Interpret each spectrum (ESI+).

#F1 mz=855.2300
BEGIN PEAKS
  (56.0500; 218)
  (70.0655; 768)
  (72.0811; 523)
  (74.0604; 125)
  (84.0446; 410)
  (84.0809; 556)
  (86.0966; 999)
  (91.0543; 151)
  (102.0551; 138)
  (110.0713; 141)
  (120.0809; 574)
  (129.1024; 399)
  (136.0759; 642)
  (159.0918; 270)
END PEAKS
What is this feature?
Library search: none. No formula scored well. Fragments with one fitting formula: 159.0918 C10H11N2+, 136.0759 C8H10NO+, 129.1024 C6H13N2O+, 120.0809 C8H10N+, 110.0713 C5H8N3+, 102.0551 C4H8NO2+, 91.0543 C7H7+, 86.0966 C5H12N+, 84.0809 C5H10N+, 84.0446 C4H6NO+, 74.0604 C3H8NO+, 72.0811 C4H10N+, 70.0655 C4H8N+, 56.0500 C3H6N+. Commonly read as 159.0918 (tryptophan immonium), 136.0759 (tyrosine immonium), 120.0809 (phenylalanine immonium), though other structures fit. tR 4.8 min.

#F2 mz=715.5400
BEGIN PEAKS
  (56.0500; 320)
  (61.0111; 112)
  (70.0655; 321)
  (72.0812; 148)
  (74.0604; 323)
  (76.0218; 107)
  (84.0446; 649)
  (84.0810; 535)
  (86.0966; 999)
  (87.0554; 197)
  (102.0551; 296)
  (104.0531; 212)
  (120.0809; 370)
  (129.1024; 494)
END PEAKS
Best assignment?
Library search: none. No formula scored well. Fragments with one fitting formula: 129.1024 C6H13N2O+, 120.0809 C8H10N+, 102.0551 C4H8NO2+, 87.0554 C3H7N2O+, 86.0966 C5H12N+, 84.0810 C5H10N+, 84.0446 C4H6NO+, 74.0604 C3H8NO+, 72.0812 C4H10N+, 70.0655 C4H8N+, 56.0500 C3H6N+. Commonly read as 120.0809 (phenylalanine immonium), 86.0966 (leucine or isoleucine immonium), 84.0810 (lysine or pipecolate immonium), though other structures fit. tR 4.4 min.

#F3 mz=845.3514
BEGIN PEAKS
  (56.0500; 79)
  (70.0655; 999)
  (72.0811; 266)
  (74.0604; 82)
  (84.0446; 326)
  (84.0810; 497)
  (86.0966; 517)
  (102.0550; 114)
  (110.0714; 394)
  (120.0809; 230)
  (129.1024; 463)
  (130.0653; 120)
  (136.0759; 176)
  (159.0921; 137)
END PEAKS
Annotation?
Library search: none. No formula scored well. Fragments with one fitting formula: 159.0921 C10H11N2+, 136.0759 C8H10NO+, 130.0653 C9H8N+, 129.1024 C6H13N2O+, 120.0809 C8H10N+, 110.0714 C5H8N3+, 102.0550 C4H8NO2+, 86.0966 C5H12N+, 84.0810 C5H10N+, 84.0446 C4H6NO+, 74.0604 C3H8NO+, 72.0811 C4H10N+, 70.0655 C4H8N+, 56.0500 C3H6N+. Commonly read as 136.0759 (tyrosine immonium), 120.0809 (phenylalanine immonium), 110.0714 (histidine immonium), though other structures fit. tR 4.5 min.

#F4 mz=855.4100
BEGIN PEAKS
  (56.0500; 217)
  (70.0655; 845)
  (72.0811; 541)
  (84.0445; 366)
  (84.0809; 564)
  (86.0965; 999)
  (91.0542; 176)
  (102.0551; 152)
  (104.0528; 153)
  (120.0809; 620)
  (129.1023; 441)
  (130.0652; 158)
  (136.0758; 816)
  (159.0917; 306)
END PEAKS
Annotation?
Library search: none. No formula scored well. Fragments with one fitting formula: 159.0917 C10H11N2+, 136.0758 C8H10NO+, 130.0652 C9H8N+, 129.1023 C6H13N2O+, 120.0809 C8H10N+, 102.0551 C4H8NO2+, 91.0542 C7H7+, 86.0965 C5H12N+, 84.0809 C5H10N+, 84.0445 C4H6NO+, 72.0811 C4H10N+, 70.0655 C4H8N+, 56.0500 C3H6N+. Commonly read as 159.0917 (tryptophan immonium), 136.0758 (tyrosine immonium), 130.0652 (indole methylene), though other structures fit. tR 4.7 min.

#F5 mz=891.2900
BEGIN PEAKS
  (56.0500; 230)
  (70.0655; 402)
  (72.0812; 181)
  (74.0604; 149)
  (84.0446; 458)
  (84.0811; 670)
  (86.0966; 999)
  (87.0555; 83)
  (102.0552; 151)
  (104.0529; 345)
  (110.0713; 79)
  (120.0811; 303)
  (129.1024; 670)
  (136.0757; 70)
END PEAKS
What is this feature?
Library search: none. No formula scored well. Fragments with one fitting formula: 136.0757 C8H10NO+, 129.1024 C6H13N2O+, 120.0811 C8H10N+, 110.0713 C5H8N3+, 102.0552 C4H8NO2+, 87.0555 C3H7N2O+, 86.0966 C5H12N+, 84.0811 C5H10N+, 84.0446 C4H6NO+, 74.0604 C3H8NO+, 72.0812 C4H10N+, 70.0655 C4H8N+, 56.0500 C3H6N+. Commonly read as 120.0811 (phenylalanine immonium), 86.0966 (leucine or isoleucine immonium), 84.0811 (lysine or pipecolate immonium), though other structures fit. tR 4.3 min.

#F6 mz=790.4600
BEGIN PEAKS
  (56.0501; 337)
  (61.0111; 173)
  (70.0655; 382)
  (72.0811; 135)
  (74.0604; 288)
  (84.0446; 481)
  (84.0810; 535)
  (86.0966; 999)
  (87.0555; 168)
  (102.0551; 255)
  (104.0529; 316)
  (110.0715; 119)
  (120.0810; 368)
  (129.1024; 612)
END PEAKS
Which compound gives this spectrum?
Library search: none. No formula scored well. Fragments with one fitting formula: 129.1024 C6H13N2O+, 120.0810 C8H10N+, 110.0715 C5H8N3+, 102.0551 C4H8NO2+, 87.0555 C3H7N2O+, 86.0966 C5H12N+, 84.0810 C5H10N+, 84.0446 C4H6NO+, 74.0604 C3H8NO+, 72.0811 C4H10N+, 70.0655 C4H8N+, 56.0501 C3H6N+. Commonly read as 120.0810 (phenylalanine immonium), 86.0966 (leucine or isoleucine immonium), 84.0810 (lysine or pipecolate immonium), though other structures fit. tR 4.1 min.

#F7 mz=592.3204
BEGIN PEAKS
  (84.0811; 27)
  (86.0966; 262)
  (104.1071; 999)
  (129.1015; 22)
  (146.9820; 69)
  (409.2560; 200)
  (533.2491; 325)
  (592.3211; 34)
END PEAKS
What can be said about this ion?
Ion formula probably C26H52NNaO10P+. Class: Glycerophospholipids. tR 3.8 min.
Peaks:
- 592.3211: C26H52NNaO10P+ precursor
- 533.2491: C23H43NaO10P+ (loss of C3H9N)
- 409.2560: C21H38NaO6+
- 146.9820: C2H5NaO4P+
- 104.1071: C5H14NO+
- 86.0966: C5H12N+

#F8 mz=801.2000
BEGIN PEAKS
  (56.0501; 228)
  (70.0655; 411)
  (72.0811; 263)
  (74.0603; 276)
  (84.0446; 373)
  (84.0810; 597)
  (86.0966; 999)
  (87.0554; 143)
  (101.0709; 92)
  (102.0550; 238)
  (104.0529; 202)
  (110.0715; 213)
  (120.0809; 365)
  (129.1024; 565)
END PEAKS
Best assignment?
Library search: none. No formula scored well. Fragments with one fitting formula: 129.1024 C6H13N2O+, 120.0809 C8H10N+, 110.0715 C5H8N3+, 102.0550 C4H8NO2+, 101.0709 C4H9N2O+, 87.0554 C3H7N2O+, 86.0966 C5H12N+, 84.0810 C5H10N+, 84.0446 C4H6NO+, 74.0603 C3H8NO+, 72.0811 C4H10N+, 70.0655 C4H8N+, 56.0501 C3H6N+. Commonly read as 120.0809 (phenylalanine immonium), 110.0715 (histidine immonium), 86.0966 (leucine or isoleucine immonium), though other structures fit. tR 4.0 min.

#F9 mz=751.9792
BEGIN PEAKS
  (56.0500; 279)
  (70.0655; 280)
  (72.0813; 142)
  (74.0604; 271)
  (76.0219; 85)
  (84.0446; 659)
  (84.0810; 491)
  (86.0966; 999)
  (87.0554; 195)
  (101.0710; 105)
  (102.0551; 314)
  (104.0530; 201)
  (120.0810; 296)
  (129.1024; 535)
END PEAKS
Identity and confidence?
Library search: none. No formula scored well. Fragments with one fitting formula: 129.1024 C6H13N2O+, 120.0810 C8H10N+, 102.0551 C4H8NO2+, 101.0710 C4H9N2O+, 87.0554 C3H7N2O+, 86.0966 C5H12N+, 84.0810 C5H10N+, 84.0446 C4H6NO+, 74.0604 C3H8NO+, 72.0813 C4H10N+, 70.0655 C4H8N+, 56.0500 C3H6N+. Commonly read as 120.0810 (phenylalanine immonium), 86.0966 (leucine or isoleucine immonium), 84.0810 (lysine or pipecolate immonium), though other structures fit. tR 4.2 min.

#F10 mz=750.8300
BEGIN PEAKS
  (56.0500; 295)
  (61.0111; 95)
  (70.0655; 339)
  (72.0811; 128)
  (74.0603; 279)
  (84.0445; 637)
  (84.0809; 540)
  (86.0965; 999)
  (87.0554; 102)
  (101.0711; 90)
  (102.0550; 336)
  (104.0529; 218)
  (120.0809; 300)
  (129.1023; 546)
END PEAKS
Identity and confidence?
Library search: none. No formula scored well. Fragments with one fitting formula: 129.1023 C6H13N2O+, 120.0809 C8H10N+, 102.0550 C4H8NO2+, 101.0711 C4H9N2O+, 87.0554 C3H7N2O+, 86.0965 C5H12N+, 84.0809 C5H10N+, 84.0445 C4H6NO+, 74.0603 C3H8NO+, 72.0811 C4H10N+, 70.0655 C4H8N+, 56.0500 C3H6N+. Commonly read as 120.0809 (phenylalanine immonium), 86.0965 (leucine or isoleucine immonium), 84.0809 (lysine or pipecolate immonium), though other structures fit. tR 4.0 min.

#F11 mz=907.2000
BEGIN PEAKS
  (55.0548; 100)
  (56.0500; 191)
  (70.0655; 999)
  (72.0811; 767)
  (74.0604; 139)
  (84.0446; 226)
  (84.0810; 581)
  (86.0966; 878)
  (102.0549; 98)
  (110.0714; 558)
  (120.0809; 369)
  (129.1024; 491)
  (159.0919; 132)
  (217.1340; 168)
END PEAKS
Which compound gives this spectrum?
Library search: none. No formula scored well. Fragments with one fitting formula: 159.0919 C10H11N2+, 129.1024 C6H13N2O+, 120.0809 C8H10N+, 110.0714 C5H8N3+, 102.0549 C4H8NO2+, 86.0966 C5H12N+, 84.0810 C5H10N+, 84.0446 C4H6NO+, 74.0604 C3H8NO+, 72.0811 C4H10N+, 70.0655 C4H8N+, 56.0500 C3H6N+, 55.0548 C4H7+. Commonly read as 120.0809 (phenylalanine immonium), 110.0714 (histidine immonium), 86.0966 (leucine or isoleucine immonium), though other structures fit. tR 4.5 min.

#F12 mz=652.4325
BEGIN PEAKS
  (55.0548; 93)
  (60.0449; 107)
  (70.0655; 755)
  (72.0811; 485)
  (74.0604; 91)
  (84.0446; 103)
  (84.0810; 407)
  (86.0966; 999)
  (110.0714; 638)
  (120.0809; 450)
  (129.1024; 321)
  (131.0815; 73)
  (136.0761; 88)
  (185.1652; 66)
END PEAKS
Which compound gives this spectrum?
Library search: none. Candidate ion formulas, none certain: C38H58N3O6+, score 0.16. Fragments with one fitting formula: 136.0761 C8H10NO+, 131.0815 C5H11N2O2+, 129.1024 C6H13N2O+, 120.0809 C8H10N+, 110.0714 C5H8N3+, 86.0966 C5H12N+, 84.0810 C5H10N+, 84.0446 C4H6NO+, 74.0604 C3H8NO+, 72.0811 C4H10N+, 70.0655 C4H8N+, 60.0449 C2H6NO+, 55.0548 C4H7+. Commonly read as 120.0809 (phenylalanine immonium), 110.0714 (histidine immonium), 86.0966 (leucine or isoleucine immonium), though other structures fit. tR 4.4 min.

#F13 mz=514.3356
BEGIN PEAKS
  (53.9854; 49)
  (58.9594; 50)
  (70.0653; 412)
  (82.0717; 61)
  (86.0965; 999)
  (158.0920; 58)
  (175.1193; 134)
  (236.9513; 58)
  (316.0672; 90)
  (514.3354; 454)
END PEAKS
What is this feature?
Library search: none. No formula scored well. Fragments with one fitting formula: 158.0920 C6H12N3O2+, 86.0965 C5H12N+, 70.0653 C4H8N+. Commonly read as 86.0965 (leucine or isoleucine immonium), 70.0653 (proline immonium), though other structures fit. tR 2.9 min.

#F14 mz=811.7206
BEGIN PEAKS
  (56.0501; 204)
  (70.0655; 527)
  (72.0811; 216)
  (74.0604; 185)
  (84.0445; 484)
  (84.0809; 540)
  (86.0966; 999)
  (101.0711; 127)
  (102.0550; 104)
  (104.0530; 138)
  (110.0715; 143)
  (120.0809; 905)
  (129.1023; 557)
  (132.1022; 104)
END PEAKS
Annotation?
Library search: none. No formula scored well. Fragments with one fitting formula: 132.1022 C6H14NO2+, 129.1023 C6H13N2O+, 120.0809 C8H10N+, 110.0715 C5H8N3+, 102.0550 C4H8NO2+, 101.0711 C4H9N2O+, 86.0966 C5H12N+, 84.0809 C5H10N+, 84.0445 C4H6NO+, 74.0604 C3H8NO+, 72.0811 C4H10N+, 70.0655 C4H8N+, 56.0501 C3H6N+. Commonly read as 120.0809 (phenylalanine immonium), 86.0966 (leucine or isoleucine immonium), 84.0809 (lysine or pipecolate immonium), though other structures fit. tR 4.1 min.

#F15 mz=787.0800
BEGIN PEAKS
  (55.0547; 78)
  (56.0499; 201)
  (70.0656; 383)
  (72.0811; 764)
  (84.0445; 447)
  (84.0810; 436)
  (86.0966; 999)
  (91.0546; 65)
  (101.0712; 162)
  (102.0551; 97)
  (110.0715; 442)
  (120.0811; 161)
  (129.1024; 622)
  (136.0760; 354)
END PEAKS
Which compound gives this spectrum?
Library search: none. No formula scored well. Fragments with one fitting formula: 136.0760 C8H10NO+, 129.1024 C6H13N2O+, 120.0811 C8H10N+, 110.0715 C5H8N3+, 102.0551 C4H8NO2+, 101.0712 C4H9N2O+, 91.0546 C7H7+, 86.0966 C5H12N+, 84.0810 C5H10N+, 84.0445 C4H6NO+, 72.0811 C4H10N+, 70.0656 C4H8N+, 56.0499 C3H6N+, 55.0547 C4H7+. Commonly read as 136.0760 (tyrosine immonium), 120.0811 (phenylalanine immonium), 110.0715 (histidine immonium), though other structures fit. tR 4.0 min.

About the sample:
Organism: Mus musculus
Acquired on: Q Exactive
Preparation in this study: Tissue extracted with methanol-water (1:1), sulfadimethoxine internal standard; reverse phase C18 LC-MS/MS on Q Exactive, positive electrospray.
Extract: methanol-water (1:1)
Method: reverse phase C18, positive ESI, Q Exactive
Data set: ABX 3D Mouse Plates 1-16
Tags: 3DMouse
Repository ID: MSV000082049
